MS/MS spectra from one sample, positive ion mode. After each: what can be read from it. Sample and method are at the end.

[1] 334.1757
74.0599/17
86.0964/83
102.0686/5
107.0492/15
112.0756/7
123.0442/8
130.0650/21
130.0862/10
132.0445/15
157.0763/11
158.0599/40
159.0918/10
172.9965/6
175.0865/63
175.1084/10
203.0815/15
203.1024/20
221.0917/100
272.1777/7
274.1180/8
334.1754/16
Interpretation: Likely formula C17H23N3O4 ([M+H]+, ion C17H24N3O4+). (p = 0.77). Retention time: 3.3 min.
Assigned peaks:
- 74.0599: C3H8NO+
- 86.0964: C5H12N+
- 107.0492: C7H7O+
- 112.0756: C6H10NO+
- 123.0442: C7H7O2+
- 130.0650: C9H8N+
- 130.0862: C6H12NO2+
- 132.0445: C8H6NO+
- 157.0763: C10H9N2+
- 158.0599: C10H8NO+
- 159.0918: C10H11N2+
- 175.0865: C10H11N2O+
- 175.1084: C7H15N2O3+
- 203.0815: C11H11N2O2+
- 203.1024: C8H15N2O4+
- 221.0917: C11H13N2O3+
- 274.1180: C14H16N3O3+
- 334.1754: C17H24N3O4+ (precursor)
Possible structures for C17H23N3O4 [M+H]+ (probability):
- CC(C)CC(NC(=O)C(N)CC1C(=O)Nc2ccccc21)C(=O)O (14%)
- CC(C)CC(N)C(=O)NC(CC1C(=O)Nc2ccccc21)C(=O)O (in silico) (7%)
- not listed (79%)

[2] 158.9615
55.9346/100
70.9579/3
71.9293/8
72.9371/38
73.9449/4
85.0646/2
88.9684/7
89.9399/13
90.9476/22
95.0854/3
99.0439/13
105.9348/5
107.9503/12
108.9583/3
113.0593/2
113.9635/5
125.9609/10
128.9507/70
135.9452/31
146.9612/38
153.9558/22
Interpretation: Likely inorganic or metal-containing ion. (p = 0.80). Retention time: 3.3 min.

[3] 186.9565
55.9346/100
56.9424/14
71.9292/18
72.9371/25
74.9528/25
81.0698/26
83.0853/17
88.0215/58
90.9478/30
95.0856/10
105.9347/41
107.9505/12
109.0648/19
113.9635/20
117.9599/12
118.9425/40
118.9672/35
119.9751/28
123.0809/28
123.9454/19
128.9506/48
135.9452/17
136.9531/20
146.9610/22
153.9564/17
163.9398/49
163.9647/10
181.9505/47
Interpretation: Likely inorganic or metal-containing ion. (p = 0.80). Retention time: 3.3 min.

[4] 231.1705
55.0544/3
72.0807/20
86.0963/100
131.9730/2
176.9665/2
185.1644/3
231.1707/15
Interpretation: Tentatively H-Ile-Val-OH, CCC(C)C(N)C(=O)NC(C(=O)O)C(C)C or a related isomer (C11H22N2O3, [M+H]+). Class: Carboxylic acids and derivatives. (p = 0.52). Retention time: 3.3 min.
Assigned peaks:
- 72.0807: C4H10N+
- 86.0963: C5H12N+
- 231.1707: C11H23N2O3+ (precursor)
Possible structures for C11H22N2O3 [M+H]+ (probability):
- H-Ile-Val-OH, CCC(C)C(N)C(=O)NC(C(=O)O)C(C)C (52%)
- Leucylvaline, CC(C)CC(N)C(=O)NC(C(=O)O)C(C)C (6%)
- not listed (42%)

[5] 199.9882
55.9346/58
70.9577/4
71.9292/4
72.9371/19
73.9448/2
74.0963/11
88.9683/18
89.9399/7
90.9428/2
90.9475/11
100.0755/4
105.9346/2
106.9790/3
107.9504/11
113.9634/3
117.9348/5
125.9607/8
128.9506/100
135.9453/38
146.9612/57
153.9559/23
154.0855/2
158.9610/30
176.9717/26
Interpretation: Likely inorganic or metal-containing ion. (p = 0.80). Retention time: 3.3 min.

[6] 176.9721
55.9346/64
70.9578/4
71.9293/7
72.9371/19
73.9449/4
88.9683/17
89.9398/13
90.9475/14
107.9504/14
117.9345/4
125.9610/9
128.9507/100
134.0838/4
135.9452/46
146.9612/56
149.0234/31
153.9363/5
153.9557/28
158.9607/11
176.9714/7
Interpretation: Likely inorganic or metal-containing ion. (p = 0.80). Retention time: 3.4 min.

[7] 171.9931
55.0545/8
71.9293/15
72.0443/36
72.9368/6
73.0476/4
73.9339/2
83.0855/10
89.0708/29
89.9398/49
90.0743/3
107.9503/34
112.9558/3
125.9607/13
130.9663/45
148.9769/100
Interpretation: Likely inorganic or metal-containing ion. (p = 0.80). Retention time: 3.4 min.

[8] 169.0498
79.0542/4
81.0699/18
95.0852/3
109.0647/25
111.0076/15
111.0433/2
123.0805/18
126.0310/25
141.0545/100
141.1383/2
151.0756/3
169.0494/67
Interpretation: Tentatively 2,6-Dimethoxyquinone, COC1=CC(=O)C=C(OC)C1=O (C8H8O4, [M+H]+). Class: Organooxygen compounds. (p = 0.69). Retention time: 3.4 min.
Assigned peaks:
- 79.0542: C6H7+
- 81.0699: C6H9+
- 111.0076: C5H3O3+
- 126.0310: C6H6O3+•
- 141.0545: C7H9O3+
- 169.0494: C8H9O4+ (precursor)
Possible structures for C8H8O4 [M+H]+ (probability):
- 2,6-Dimethoxyquinone, COC1=CC(=O)C=C(OC)C1=O (69%)
- 2,5-Dimethoxy-1,4-benzoquinone, COC1=CC(=O)C(OC)=CC1=O (8%)
- 4,5-dimethoxycyclohexa-3,5-diene-1,2-dione, COC1=CC(=O)C(=O)C=C1OC (7%)
- 3,5-dimethoxycyclohexa-3,5-diene-1,2-dione, COC1=CC(=O)C(=O)C(OC)=C1 (3%)
- not listed (13%)

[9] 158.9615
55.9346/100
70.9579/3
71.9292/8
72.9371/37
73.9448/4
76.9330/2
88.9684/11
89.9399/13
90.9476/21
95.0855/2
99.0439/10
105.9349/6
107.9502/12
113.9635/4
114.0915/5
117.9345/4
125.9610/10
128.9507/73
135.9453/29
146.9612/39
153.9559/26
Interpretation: Likely inorganic or metal-containing ion. (p = 0.80). Retention time: 3.4 min.

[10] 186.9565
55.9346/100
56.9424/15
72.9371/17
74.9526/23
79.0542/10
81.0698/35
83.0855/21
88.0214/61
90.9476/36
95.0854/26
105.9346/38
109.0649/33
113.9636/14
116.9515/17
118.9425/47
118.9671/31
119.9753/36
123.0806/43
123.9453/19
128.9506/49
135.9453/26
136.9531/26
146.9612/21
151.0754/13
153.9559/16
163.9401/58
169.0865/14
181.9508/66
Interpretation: Likely inorganic or metal-containing ion. (p = 0.80). Retention time: 3.4 min.

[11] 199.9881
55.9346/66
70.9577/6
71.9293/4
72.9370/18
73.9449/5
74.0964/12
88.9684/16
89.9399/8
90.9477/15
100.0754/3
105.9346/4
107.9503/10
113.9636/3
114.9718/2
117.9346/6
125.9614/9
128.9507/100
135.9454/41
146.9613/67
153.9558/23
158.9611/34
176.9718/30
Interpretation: Likely inorganic or metal-containing ion. (p = 0.80). Retention time: 3.4 min.

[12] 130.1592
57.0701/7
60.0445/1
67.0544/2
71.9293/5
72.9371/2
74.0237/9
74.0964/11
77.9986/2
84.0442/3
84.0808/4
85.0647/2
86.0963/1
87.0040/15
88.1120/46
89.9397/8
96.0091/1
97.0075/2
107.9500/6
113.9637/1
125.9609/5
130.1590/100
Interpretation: Best ion formula, uncertain: C8H20N+. (p = 0.78). Retention time: 3.4 min.
Assigned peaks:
- 57.0701: C4H9+
- 74.0964: C4H12N+
- 88.1120: C5H14N+
- 130.1590: C8H20N+ (precursor)

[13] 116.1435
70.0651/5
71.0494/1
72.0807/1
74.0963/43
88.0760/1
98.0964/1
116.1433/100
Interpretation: Likely formula C7H17N ([M+H]+, ion C7H18N+). Class: Organonitrogen compounds. (p = 0.89). Retention time: 3.4 min.
Assigned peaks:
- 74.0963: C4H12N+
- 116.1433: C7H18N+ (precursor)
Possible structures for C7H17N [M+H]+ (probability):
- Butylisopropylamine, CCCCNC(C)C (17%)
- methanidyl(dipropyl)azanium, [CH2-][NH+](CCC)CCC (3%)
- not listed (80%)

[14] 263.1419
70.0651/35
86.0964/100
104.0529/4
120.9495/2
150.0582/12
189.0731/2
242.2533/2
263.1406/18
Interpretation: Likely formula C11H22N2O3S ([M+H]+, ion C11H23N2O3S+). Class: Carboxylic acids and derivatives. (p = 0.93). Retention time: 3.4 min.
Assigned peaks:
- 70.0651: C4H8N+
- 86.0964: C5H12N+
- 104.0529: C4H10NS+
- 150.0582: C5H12NO2S+
- 263.1406: C11H23N2O3S+ (precursor)
Possible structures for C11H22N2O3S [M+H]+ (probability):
- Leu-met, CSCCC(NC(=O)C(N)CC(C)C)C(=O)O (17%)
- H-Ile-Met-OH, CCC(C)C(N)C(=O)NC(CCSC)C(=O)O (7%)
- not listed (76%)

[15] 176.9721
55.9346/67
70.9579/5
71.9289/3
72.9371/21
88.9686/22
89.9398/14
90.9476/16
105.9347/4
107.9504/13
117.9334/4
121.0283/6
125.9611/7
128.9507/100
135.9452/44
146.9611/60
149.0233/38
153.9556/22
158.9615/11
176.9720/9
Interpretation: Likely inorganic or metal-containing ion. (p = 0.80). Retention time: 3.4 min.

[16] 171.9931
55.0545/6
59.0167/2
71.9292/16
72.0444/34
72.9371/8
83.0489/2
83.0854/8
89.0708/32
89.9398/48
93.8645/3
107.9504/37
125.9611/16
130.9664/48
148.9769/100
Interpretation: Likely inorganic or metal-containing ion. (p = 0.80). Retention time: 3.4 min.

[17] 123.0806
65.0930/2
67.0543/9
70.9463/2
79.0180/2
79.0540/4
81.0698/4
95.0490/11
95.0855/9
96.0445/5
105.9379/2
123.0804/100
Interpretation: Likely formula C8H10O ([M+H]+, ion C8H11O+). (p = 0.82). Retention time: 3.4 min.
Assigned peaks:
- 67.0543: C5H7+
- 79.0180: C5H3O+
- 79.0540: C6H7+
- 81.0698: C6H9+
- 95.0490: C6H7O+
- 95.0855: C7H11+
- 123.0804: C8H11O+ (precursor)

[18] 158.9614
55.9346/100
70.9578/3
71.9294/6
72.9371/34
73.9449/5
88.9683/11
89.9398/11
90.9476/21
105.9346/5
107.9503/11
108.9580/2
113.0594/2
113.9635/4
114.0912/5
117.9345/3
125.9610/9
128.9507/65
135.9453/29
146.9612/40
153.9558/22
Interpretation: Likely inorganic or metal-containing ion. (p = 0.80). Retention time: 3.5 min.

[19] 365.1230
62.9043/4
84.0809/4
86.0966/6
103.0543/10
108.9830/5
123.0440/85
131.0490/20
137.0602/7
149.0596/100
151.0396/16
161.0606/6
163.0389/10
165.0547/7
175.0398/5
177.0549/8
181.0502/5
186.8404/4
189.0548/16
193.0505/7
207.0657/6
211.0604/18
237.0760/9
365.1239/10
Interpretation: Likely formula C18H20O8 ([M+H]+, ion C18H21O8+). (p = 0.71). Retention time: 3.5 min.
Assigned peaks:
- 103.0543: C8H7+
- 123.0440: C7H7O2+
- 131.0490: C9H7O+
- 137.0602: C8H9O2+
- 149.0596: C9H9O2+
- 151.0396: C8H7O3+
- 161.0606: C10H9O2+
- 163.0389: C9H7O3+
- 165.0547: C9H9O3+
- 175.0398: C10H7O3+
- 177.0549: C10H9O3+
- 181.0502: C9H9O4+
- 189.0548: C11H9O3+
- 207.0657: C11H11O4+
- 211.0604: C10H11O5+
- 237.0760: C12H13O5+
- 365.1239: C18H21O8+ (precursor)

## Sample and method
Organism: Mus musculus
Instrument: Q Exactive
Title: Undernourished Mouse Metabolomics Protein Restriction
